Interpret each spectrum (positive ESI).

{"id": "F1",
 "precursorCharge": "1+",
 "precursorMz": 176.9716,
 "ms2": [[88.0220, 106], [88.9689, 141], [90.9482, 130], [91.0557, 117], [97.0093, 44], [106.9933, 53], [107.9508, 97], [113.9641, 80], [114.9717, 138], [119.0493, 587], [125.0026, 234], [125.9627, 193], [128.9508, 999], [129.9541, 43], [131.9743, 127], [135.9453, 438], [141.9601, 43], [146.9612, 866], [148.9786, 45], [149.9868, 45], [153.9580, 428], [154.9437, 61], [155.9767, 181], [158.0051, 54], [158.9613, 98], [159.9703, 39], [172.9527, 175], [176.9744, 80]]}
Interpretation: Likely inorganic or metal-containing ion. Retention 11.7 min.

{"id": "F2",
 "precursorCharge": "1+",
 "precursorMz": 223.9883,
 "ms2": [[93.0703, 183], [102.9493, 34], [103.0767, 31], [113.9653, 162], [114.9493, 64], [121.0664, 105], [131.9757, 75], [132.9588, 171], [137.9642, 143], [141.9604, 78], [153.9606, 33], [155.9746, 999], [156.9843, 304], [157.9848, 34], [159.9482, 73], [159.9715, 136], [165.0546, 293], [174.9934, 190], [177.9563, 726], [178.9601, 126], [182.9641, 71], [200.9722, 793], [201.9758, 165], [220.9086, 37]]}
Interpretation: Likely inorganic or metal-containing ion. Retention 11.7 min.

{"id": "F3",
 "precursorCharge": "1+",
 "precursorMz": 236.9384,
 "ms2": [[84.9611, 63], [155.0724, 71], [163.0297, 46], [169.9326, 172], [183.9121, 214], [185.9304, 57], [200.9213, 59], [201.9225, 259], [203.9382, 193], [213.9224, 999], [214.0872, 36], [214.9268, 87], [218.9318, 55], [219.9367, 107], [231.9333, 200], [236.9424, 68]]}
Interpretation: Likely inorganic or metal-containing ion. Retention 11.8 min.

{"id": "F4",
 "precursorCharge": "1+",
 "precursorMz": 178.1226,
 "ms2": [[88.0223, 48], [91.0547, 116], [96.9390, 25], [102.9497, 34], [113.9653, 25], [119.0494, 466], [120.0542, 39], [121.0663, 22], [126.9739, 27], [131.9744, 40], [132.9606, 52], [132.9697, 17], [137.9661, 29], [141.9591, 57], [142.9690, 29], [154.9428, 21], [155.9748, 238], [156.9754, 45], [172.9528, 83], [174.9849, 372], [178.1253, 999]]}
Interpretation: Precursor loses C3H9N to 119.0494. Fragments with one fitting formula: 91.0547 C7H7+. No confident formula. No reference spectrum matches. Retention 11.8 min.

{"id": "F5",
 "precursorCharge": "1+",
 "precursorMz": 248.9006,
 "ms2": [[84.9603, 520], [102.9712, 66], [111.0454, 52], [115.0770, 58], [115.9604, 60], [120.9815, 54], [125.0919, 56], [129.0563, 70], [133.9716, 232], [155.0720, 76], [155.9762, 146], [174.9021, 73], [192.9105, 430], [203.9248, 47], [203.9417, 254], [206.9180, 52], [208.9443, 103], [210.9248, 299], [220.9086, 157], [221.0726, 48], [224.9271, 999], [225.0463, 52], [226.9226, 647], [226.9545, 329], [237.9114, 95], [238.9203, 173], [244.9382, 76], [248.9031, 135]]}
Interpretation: Likely inorganic or metal-containing ion. Retention 11.9 min.

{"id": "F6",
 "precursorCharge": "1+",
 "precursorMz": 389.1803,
 "ms2": [[83.0498, 72, "C5H7O+"], [101.0611, 42, "C5H9O2+"], [111.0456, 116, "C6H7O2+"], [127.0768, 45, "C7H11O2+"], [129.0550, 69, "C6H9O3+"], [149.0233, 999, "C8H5O3+"], [155.0701, 992], [156.0741, 120], [167.0337, 115, "C8H7O4+"], [173.0807, 337, "C8H13O4+"], [217.1068, 182, "C10H17O5+ (C8H12O4 lost)"], [261.1374, 46], [340.8257, 44], [345.1609, 59], [389.1802, 461, "C18H29O9+ (precursor)"]]}
Interpretation: [M+H]+ of C18H28O9; best candidate, uncertain: 1,4,7,14,17-pentaoxacyclotricosane-8,13,18,23-tetrone, O=C1CCCCC(=O)OCCOC(=O)CCCCC(=O)OCCOCCO1. Retention 11.9 min.
Ranked candidates for C18H28O9 [M+H]+: 1,4,7,14,17-pentaoxacyclotricosane-8,13,18,23-tetrone, O=C1CCCCC(=O)OCCOC(=O)CCCCC(=O)OCCOCCO1, p=0.65; not listed, p=0.35

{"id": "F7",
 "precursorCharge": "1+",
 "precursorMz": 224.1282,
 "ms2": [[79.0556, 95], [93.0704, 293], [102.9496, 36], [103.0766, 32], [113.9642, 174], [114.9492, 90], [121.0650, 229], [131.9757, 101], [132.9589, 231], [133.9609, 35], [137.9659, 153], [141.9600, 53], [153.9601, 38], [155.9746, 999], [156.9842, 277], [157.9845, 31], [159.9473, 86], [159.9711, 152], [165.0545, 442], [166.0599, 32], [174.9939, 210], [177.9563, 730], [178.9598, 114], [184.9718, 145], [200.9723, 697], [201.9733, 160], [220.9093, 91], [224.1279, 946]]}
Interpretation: Tentative composition C12H18NO3+. The call may need more than this one scan. Much of the strong signal is not assigned to this ion. Retention 11.9 min.

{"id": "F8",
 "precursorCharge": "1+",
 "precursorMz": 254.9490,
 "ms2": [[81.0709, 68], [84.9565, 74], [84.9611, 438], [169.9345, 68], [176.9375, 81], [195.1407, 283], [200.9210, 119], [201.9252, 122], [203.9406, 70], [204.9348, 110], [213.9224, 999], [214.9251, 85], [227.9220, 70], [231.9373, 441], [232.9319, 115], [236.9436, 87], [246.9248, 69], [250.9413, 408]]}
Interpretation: Likely inorganic or metal-containing ion. Retention 12.0 min.

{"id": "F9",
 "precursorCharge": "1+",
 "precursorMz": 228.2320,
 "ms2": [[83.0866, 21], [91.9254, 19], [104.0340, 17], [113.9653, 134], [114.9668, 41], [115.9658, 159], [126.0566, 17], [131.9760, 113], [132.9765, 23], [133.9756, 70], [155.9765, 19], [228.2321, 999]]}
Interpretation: Likely inorganic or metal-containing ion. This scan alone may not settle the call. Retention 12.0 min.

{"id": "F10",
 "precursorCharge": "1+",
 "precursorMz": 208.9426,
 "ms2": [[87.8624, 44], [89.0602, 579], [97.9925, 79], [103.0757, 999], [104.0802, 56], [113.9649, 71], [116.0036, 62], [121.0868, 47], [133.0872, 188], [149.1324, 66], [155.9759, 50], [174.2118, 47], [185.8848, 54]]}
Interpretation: Likely inorganic or metal-containing ion. This scan alone may not settle the call. Retention 12.0 min.

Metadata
Species: Homo sapiens
MS platform: Q Exactive
Preparation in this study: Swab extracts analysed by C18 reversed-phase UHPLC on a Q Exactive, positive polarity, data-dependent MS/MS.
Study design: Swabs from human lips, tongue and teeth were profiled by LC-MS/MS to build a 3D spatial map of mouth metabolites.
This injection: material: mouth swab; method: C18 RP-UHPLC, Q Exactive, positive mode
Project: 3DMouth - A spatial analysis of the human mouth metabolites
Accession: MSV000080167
